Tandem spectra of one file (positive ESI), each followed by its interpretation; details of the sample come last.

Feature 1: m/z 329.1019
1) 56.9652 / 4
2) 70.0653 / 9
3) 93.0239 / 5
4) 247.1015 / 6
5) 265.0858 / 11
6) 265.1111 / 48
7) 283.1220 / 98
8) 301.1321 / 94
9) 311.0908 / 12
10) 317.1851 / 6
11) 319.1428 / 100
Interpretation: The ion is C18H17O6+. A better scan would help confirm this. Much of the strong signal is not assigned to this ion. Observed at 2.9 min.

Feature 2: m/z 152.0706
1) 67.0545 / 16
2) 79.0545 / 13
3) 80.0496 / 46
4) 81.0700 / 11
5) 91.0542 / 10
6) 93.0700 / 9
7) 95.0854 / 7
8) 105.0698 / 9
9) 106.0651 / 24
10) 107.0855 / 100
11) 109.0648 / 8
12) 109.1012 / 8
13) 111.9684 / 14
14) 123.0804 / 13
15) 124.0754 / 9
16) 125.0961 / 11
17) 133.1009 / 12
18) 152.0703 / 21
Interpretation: The ion is C8H10NO2+. Observed at 2.8 min.

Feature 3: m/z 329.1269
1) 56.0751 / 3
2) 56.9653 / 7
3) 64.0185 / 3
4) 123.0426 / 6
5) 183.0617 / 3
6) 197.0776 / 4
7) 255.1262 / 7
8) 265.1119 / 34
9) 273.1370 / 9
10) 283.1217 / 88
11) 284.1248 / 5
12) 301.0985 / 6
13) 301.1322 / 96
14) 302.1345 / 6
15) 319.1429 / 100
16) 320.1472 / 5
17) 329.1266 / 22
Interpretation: Precursor loses CO to 301.1322, CH2O2 to 283.1217, CH2O2 + H2O to 265.1119. Formula: undetermined. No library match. Observed at 2.9 min.

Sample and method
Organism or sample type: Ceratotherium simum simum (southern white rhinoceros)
Instrument: Q Exactive
This injection: sex: female; extract: methanol-water (1:1); material: feces; setting: zoo; method: C18 reverse phase, positive ESI, Q Exactive; health: healthy; latitude and longitude as deposited: 32.88 N, 117.23 W
Title: SD Zoo - Rhino fecal samples 2019
Tags: Rhino, fecal
